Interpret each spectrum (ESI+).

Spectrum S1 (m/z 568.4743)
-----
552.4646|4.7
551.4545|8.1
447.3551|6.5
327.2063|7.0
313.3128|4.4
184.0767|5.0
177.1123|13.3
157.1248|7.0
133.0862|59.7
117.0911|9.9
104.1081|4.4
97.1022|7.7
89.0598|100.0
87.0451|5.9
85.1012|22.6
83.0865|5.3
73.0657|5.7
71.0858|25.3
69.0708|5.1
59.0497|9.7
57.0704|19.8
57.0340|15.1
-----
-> Tentatively CCCCCCCCCCCCCCCCOCCOCCOCCOCCOCCOCCOCCO or a related isomer (C30H62O8, [M+NH4]+). Confidence 0.66. RT 360 s.
Chance of each structure for C30H62O8 [M+NH4]+: CCCCCCCCCCCCCCCCOCCOCCOCCOCCOCCOCCOCCO, p=66% | other, p=34%
Peaks: m/z 551.4545 C30H63O8+ (NH3 lost) | m/z 117.0911 C6H13O2+ | m/z 97.1022 C7H13+ | m/z 87.0451 C4H7O2+ | m/z 85.1012 C6H13+ | m/z 83.0865 C6H11+ | m/z 73.0657 C4H9O+ | m/z 71.0858 C5H11+ | m/z 69.0708 C5H9+ | m/z 59.0497 C3H7O+ | m/z 57.0704 C4H9+ | m/z 57.0340 C3H5O+

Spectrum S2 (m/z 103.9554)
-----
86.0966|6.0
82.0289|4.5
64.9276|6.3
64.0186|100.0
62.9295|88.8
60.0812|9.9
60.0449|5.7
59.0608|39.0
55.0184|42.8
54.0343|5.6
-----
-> No annotation. RT 379 s.

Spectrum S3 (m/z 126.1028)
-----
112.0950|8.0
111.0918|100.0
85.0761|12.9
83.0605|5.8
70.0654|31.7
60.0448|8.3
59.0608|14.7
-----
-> Ion formula C6H12N3+; adduct and structure open. RT 388 s.

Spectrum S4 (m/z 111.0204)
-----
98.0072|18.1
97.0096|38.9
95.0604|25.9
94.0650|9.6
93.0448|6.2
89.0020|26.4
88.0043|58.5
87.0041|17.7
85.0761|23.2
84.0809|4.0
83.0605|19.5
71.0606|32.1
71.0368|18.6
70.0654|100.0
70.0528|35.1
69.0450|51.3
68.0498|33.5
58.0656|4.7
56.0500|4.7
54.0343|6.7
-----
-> No annotation. RT 406 s.

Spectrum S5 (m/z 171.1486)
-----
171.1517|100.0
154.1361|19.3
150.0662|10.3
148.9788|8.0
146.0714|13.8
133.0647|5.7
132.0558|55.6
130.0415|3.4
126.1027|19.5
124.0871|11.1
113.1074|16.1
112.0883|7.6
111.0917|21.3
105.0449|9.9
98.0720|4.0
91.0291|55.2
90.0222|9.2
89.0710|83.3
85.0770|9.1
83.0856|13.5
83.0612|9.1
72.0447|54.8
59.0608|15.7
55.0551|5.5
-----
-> By mass alone: 113.1074 C6H13N2+, 111.0917 C6H11N2+, 89.0710 C3H9N2O+, 85.0770 C4H9N2+, 83.0856 C6H11+, 83.0612 C4H7N2+, 72.0447 C3H6NO+, 59.0608 C2H7N2+, 55.0551 C4H7+. RT 415 s.

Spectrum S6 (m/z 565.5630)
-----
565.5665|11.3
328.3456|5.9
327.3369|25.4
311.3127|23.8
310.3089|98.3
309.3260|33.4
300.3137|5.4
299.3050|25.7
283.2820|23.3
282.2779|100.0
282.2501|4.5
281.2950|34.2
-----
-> Likely N-[2-(hexadecanoylamino)ethyl]octadecanamide, CCCCCCCCCCCCCCCCCC(=O)NCCNC(=O)CCCCCCCCCCCCCCC or a close isomer (C36H72N2O2, [M+H]+). Likely class: Fatty Acyls. Confidence 0.73. RT 420 s.
Chance of each structure for C36H72N2O2 [M+H]+: N-[2-(hexadecanoylamino)ethyl]octadecanamide, CCCCCCCCCCCCCCCCCC(=O)NCCNC(=O)CCCCCCCCCCCCCCC, p=73% | other, p=27%
Peaks: m/z 565.5665 precursor | m/z 327.3369 C20H43N2O+ | m/z 310.3089 C20H40NO+ | m/z 309.3260 C20H41N2+ | m/z 299.3050 C18H39N2O+ | m/z 282.2779 C18H36NO+ | m/z 281.2950 C18H37N2+

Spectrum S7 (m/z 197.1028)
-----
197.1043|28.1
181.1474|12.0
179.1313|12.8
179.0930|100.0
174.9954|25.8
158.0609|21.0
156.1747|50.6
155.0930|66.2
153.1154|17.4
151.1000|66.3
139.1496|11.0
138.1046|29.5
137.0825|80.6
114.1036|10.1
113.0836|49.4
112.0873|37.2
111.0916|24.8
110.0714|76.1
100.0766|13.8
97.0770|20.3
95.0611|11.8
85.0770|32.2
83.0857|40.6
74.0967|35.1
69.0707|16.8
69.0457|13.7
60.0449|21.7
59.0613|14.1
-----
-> Best ion formula, uncertain: C8H13N4O2+. Confidence 0.72. RT 428 s.
Peaks: m/z 197.1043 precursor | m/z 179.0930 C8H11N4O+ (H2O lost) | m/z 155.0930 C6H11N4O+ (C2H2O lost) | m/z 137.0825 C6H9N4+ (C2H4O2 lost) | m/z 114.1036 C5H12N3+ (C3HNO2 lost) | m/z 112.0873 C5H10N3+ (C3H3NO2 lost) | m/z 111.0916 C6H11N2+ (C2H2N2O2 lost) | m/z 110.0714 C5H8N3+ (C3H5NO2 lost) | m/z 100.0766 C5H10NO+ (C3H3N3O lost) | m/z 97.0770 C5H9N2+ | m/z 95.0611 C5H7N2+ | m/z 85.0770 C4H9N2+ | m/z 83.0857 C6H11+ | m/z 69.0707 C5H9+ | m/z 69.0457 C3H5N2+ | m/z 60.0449 C2H6NO+ | m/z 59.0613 C2H7N2+

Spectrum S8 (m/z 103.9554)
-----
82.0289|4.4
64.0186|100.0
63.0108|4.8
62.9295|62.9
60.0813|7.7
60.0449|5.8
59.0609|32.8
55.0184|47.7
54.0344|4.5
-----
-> No annotation. RT 449 s.

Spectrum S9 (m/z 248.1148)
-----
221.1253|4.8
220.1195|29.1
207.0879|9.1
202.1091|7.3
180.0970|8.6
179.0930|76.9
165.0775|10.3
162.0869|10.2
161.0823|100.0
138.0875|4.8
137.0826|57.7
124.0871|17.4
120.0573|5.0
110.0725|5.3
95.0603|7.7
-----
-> Best ion formula, uncertain: C11H14N5O2+. Confidence 0.61. RT 449 s.
Peaks: m/z 220.1195 C10H14N5O+ (CO lost) | m/z 207.0879 C9H11N4O2+ (C2H3N lost) | m/z 202.1091 C10H12N5+ (CH2O2 lost) | m/z 179.0930 C8H11N4O+ (C3H3NO lost) | m/z 165.0775 C7H9N4O+ (C4H5NO lost) | m/z 161.0823 C8H9N4+ (C3H5NO2 lost) | m/z 137.0826 C6H9N4+ | m/z 124.0871 C6H10N3+ | m/z 95.0603 C5H7N2+

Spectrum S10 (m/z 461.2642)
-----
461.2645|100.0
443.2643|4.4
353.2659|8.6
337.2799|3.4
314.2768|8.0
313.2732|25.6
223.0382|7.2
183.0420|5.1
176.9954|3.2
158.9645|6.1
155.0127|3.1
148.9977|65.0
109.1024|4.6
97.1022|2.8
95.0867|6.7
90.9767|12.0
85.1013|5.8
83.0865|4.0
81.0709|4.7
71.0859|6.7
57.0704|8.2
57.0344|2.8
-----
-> Tentatively CCCCCCCCCCCCCCCC(=O)OCC(O)COP(=O)(O)OCC or a related isomer (C21H43O7P, [M+Na]+). Confidence 0.51. RT 464 s.
Chance of each structure for C21H43O7P [M+Na]+: CCCCCCCCCCCCCCCC(=O)OCC(O)COP(=O)(O)OCC, p=51% | CCCCCCCCCCCCCCCC(=O)OCC(O)COP(=O)(OC)OC, p=24% | other, p=25%
Peaks: m/z 461.2645 precursor | m/z 353.2659 C19H38NaO4+ | m/z 313.2732 C19H37O3+ | m/z 148.9977 C2H7NaO4P+ | m/z 109.1024 C8H13+ | m/z 97.1022 C7H13+ | m/z 95.0867 C7H11+ | m/z 85.1013 C6H13+ | m/z 83.0865 C6H11+ | m/z 81.0709 C6H9+ | m/z 71.0859 C5H11+ | m/z 57.0704 C4H9+ | m/z 57.0344 C3H5O+

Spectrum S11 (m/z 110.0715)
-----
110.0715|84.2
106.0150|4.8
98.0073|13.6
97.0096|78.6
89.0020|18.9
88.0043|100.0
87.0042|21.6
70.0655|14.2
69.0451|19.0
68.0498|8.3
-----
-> Ion formula C5H8N3+; adduct and structure open. A better scan would help confirm this. Much of the strong signal is not assigned to this ion. RT 464 s.

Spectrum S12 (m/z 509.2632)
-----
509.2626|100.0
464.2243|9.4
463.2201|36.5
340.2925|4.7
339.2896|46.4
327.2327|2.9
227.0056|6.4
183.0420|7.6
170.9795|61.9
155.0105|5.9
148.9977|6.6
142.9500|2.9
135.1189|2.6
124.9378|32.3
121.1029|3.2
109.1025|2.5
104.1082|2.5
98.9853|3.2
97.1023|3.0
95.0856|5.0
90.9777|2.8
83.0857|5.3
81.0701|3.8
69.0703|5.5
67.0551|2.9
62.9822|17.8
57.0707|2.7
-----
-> Mass differences fit C2H6O to 463.2201. By mass alone: 95.0856 C7H11+, 83.0857 C6H11+, 81.0701 C6H9+, 69.0703 C5H9+. RT 464 s.

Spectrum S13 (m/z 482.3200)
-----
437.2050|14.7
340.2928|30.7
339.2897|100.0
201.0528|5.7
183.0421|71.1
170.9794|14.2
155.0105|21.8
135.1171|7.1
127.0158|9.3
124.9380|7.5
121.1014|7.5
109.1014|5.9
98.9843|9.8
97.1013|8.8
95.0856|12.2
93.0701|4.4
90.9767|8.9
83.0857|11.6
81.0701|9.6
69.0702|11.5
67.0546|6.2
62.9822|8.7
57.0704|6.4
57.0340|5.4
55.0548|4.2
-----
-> Best ion formula, uncertain: C23H49NO7P+. Confidence 0.66. RT 465 s.
Chance of each structure for C23H45O7P [M+NH4]+: CCCCCCCCC=CCCCCCCCC(=O)OCC(O)COP(=O)(O)OCC, p=45% | CCCCCCCCC=CCCCCCCCC(=O)OCC(O)COP(=O)(OC)OC, p=4% | other, p=51%
Peaks: m/z 339.2897 C21H39O3+ | m/z 201.0528 C5H14O6P+ | m/z 183.0421 C5H12O5P+ | m/z 155.0105 C3H8O5P+ | m/z 135.1171 C10H15+ | m/z 127.0158 C2H8O4P+ | m/z 121.1014 C9H13+ | m/z 109.1014 C8H13+ | m/z 98.9843 H4O4P+ | m/z 97.1013 C7H13+ | m/z 95.0856 C7H11+ | m/z 93.0701 C7H9+ | m/z 83.0857 C6H11+ | m/z 81.0701 C6H9+ | m/z 69.0702 C5H9+ | m/z 67.0546 C5H7+ | m/z 57.0704 C4H9+ | m/z 57.0340 C3H5O+ | m/z 55.0548 C4H7+

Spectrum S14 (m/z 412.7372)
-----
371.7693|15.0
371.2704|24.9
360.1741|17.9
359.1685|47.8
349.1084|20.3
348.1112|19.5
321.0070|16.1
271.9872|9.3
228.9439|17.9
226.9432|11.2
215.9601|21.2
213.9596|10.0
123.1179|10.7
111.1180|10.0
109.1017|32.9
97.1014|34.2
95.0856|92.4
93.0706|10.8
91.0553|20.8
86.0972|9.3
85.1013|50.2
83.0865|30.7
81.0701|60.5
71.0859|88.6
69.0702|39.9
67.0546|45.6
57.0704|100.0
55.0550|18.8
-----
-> By mass alone: 123.1179 C9H15+, 111.1180 C8H15+, 109.1017 C8H13+, 97.1014 C7H13+, 95.0856 C7H11+, 93.0706 C7H9+, 91.0553 C7H7+, 86.0972 C5H12N+, 85.1013 C6H13+, 83.0865 C6H11+, 81.0701 C6H9+, 71.0859 C5H11+, 69.0702 C5H9+, 67.0546 C5H7+, 57.0704 C4H9+, 55.0550 C4H7+. RT 468 s.

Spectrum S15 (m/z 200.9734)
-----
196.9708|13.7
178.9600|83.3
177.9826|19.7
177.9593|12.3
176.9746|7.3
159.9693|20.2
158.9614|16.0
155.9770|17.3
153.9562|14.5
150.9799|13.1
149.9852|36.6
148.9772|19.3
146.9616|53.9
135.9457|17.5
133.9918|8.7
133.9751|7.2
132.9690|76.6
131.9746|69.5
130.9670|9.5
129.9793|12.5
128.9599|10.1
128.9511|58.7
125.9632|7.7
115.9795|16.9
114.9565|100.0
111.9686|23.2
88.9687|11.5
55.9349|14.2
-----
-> Reads as inorganic or metal-containing ion. Confidence 0.80. RT 469 s.

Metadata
Source: Mus musculus
Mass spectrometer: Q-Exactive
Preparation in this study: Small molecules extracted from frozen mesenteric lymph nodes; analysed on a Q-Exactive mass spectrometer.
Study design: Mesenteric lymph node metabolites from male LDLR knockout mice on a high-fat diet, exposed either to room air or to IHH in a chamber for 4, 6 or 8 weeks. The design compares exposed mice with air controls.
Run details: medium: high-fat diet; genotype: LDLR knockout; material: mesenteric lymph node
Title: Mouse Mesenteric Lymph Node Metabolites
Keywords: Mouse, Lymph Node
Accession: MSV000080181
